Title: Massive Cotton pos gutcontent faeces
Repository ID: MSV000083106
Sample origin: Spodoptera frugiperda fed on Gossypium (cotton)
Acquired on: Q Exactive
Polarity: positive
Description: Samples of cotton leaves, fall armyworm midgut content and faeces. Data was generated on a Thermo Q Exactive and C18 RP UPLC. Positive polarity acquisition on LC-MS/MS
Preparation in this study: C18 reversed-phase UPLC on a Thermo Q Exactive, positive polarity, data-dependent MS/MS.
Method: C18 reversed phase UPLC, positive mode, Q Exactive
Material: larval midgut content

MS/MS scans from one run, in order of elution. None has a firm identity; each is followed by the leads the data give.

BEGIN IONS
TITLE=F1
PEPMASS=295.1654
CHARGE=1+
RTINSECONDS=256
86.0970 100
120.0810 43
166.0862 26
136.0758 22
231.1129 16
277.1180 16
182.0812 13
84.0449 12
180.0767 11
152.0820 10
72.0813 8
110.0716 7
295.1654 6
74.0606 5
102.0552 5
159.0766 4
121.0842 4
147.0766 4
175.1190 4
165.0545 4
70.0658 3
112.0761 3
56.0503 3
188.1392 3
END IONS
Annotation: Likely Ile-Tyr, CCC(C)C(N)C(=O)NC(Cc1ccc(O)cc1)C(=O)O or a close isomer (C15H22N2O4, [M+H]+). Class: Carboxylic acids and derivatives.
Candidates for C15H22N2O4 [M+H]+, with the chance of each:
30% H-Leu-Tyr-OH, CC(C)CC(N)C(=O)NC(Cc1ccc(O)cc1)C(=O)O
11% Ile-Tyr, CCC(C)C(N)C(=O)NC(Cc1ccc(O)cc1)C(=O)O
59% something else
Fragment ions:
m/z 72.0813 C4H10N+
m/z 74.0606 C3H8NO+
m/z 84.0449 C4H6NO+
m/z 86.0970 C5H12N+
m/z 102.0552 C4H8NO2+
m/z 120.0810 C8H10N+
m/z 136.0758 C8H10NO+
m/z 147.0766 C5H11N2O3+
m/z 159.0766 C6H11N2O3+
m/z 166.0862 C9H12NO2+
m/z 182.0812 C9H12NO3+
m/z 231.1129 C13H15N2O2+ (loss of C2H8O2)
m/z 295.1654 C15H23N2O4+ (precursor)

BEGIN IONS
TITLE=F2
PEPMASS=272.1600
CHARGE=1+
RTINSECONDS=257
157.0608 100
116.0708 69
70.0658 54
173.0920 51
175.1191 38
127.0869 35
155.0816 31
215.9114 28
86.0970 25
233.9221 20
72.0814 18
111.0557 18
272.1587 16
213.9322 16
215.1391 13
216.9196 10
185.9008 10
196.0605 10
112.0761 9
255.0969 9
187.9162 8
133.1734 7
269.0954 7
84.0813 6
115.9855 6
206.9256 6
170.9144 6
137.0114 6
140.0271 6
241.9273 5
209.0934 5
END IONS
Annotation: Likely formula C12H21N3O4 ([M+H]+, ion C12H22N3O4+). Class: Carboxylic acids and derivatives.
Candidates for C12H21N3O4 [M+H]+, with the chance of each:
14% Val-Gly-Pro, CC(C)C(N)C(=O)NCC(=O)N1CCCC1C(=O)O
6% Val-Pro-Gly, CC(C)C(N)C(=O)N1CCCC1C(=O)NCC(=O)O
80% something else
Fragment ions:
m/z 70.0658 C4H8N+
m/z 72.0814 C4H10N+
m/z 84.0813 C5H10N+
m/z 86.0970 C5H12N+
m/z 111.0557 C5H7N2O+
m/z 112.0761 C6H10NO+
m/z 116.0708 C5H10NO2+
m/z 127.0869 C6H11N2O+
m/z 155.0816 C7H11N2O2+
m/z 157.0608 C6H9N2O3+
m/z 173.0920 C7H13N2O3+ (loss of C5H9NO)
m/z 209.0934 C10H13N2O3+ (loss of C2H9NO)
m/z 215.1391 C10H19N2O3+ (loss of C2H3NO)
m/z 272.1587 C12H22N3O4+ (precursor)

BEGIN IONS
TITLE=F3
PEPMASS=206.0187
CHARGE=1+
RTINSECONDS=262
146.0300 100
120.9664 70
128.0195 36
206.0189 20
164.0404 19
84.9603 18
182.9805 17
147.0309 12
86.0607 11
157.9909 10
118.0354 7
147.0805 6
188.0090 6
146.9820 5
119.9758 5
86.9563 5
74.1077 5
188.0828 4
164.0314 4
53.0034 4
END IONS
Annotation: Best ion formula, uncertain: C4H10NNaO5P+. Another ion of the same compound would help confirm this. Much of the strong signal is not assigned to this ion.

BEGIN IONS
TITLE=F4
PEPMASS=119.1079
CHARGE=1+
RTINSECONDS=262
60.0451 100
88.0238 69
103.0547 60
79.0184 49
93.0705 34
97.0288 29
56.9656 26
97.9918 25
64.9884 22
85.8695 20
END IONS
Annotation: Small ions: 60.0451 C2H6NO+.

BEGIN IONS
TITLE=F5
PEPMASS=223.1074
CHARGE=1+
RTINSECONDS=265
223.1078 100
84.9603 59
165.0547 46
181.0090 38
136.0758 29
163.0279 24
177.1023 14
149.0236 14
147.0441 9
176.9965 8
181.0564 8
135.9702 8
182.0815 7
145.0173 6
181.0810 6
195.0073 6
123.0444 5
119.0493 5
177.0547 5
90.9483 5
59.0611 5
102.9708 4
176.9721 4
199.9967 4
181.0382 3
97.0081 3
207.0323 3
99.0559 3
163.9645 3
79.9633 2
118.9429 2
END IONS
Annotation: Composition C11H15N2O3+; not identified further. A better scan would help confirm this.

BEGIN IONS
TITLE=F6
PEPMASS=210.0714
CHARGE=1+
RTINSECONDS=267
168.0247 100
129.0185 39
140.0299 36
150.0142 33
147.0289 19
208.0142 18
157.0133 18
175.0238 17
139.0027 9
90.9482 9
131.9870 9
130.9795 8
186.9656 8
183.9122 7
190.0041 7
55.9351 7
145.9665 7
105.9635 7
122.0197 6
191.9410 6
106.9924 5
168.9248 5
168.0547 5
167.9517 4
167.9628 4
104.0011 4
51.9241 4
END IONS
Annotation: Precursor loses C3H6 to 168.0247.

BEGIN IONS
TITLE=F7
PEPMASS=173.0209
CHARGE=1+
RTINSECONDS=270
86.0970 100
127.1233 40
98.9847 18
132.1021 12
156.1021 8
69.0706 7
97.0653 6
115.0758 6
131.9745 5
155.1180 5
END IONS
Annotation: Not annotated.

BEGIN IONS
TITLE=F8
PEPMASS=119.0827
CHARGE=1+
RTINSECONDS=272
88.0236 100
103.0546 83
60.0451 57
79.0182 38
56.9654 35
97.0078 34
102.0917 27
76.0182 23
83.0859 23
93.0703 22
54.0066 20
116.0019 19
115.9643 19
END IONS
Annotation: Possibly a dimer of the ion at 60.0451. Small ions: 83.0859 C6H11+, 60.0451 C2H6NO+.

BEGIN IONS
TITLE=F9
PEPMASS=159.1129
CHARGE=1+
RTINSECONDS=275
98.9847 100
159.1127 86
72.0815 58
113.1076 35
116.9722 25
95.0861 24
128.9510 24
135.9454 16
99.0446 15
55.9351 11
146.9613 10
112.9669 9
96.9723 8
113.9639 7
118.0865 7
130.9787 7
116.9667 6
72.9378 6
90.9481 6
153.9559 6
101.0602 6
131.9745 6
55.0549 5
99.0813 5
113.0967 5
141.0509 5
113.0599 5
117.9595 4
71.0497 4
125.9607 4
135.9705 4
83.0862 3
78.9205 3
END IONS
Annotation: Likely formula C7H14N2O2 ([M+H]+, ion C7H15N2O2+).

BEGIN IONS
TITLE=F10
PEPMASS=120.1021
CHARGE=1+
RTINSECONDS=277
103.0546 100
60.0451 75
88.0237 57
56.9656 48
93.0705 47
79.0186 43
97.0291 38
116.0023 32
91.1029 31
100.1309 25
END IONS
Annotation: Small ions: 60.0451 C2H6NO+.

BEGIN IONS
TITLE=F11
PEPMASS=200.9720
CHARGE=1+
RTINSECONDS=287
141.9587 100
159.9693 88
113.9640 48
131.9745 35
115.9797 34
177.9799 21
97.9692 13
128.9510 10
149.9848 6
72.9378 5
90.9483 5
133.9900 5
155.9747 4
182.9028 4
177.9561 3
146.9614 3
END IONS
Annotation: Likely inorganic or metal-containing ion.

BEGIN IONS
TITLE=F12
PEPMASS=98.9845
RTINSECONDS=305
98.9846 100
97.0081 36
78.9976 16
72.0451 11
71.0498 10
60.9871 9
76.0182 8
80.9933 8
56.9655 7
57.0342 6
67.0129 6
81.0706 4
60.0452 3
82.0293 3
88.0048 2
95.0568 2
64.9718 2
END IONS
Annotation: Unassigned.

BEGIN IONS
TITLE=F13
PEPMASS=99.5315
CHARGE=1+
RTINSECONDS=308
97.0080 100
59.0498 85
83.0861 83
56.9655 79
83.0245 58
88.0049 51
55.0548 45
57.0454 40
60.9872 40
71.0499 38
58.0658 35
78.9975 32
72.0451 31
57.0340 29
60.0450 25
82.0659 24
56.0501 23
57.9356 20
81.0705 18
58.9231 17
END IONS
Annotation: No annotation.

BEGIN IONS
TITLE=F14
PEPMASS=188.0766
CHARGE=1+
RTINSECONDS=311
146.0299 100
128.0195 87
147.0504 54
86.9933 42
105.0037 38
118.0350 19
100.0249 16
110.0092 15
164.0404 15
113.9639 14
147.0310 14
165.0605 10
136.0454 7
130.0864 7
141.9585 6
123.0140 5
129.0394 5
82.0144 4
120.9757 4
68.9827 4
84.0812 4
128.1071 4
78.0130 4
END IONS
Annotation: Precursor loses C3H6 to 146.0299.

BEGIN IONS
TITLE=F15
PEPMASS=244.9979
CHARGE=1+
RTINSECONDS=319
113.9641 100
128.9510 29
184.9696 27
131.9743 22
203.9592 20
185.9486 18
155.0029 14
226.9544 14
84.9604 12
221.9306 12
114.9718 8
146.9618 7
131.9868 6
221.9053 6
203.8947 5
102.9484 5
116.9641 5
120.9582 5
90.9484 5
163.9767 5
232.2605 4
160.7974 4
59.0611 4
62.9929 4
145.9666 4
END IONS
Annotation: Likely inorganic or metal-containing ion.

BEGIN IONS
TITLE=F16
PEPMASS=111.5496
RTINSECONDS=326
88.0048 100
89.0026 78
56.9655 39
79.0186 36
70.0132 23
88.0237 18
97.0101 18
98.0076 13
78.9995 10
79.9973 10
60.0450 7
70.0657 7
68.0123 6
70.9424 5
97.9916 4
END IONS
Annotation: Unknown.
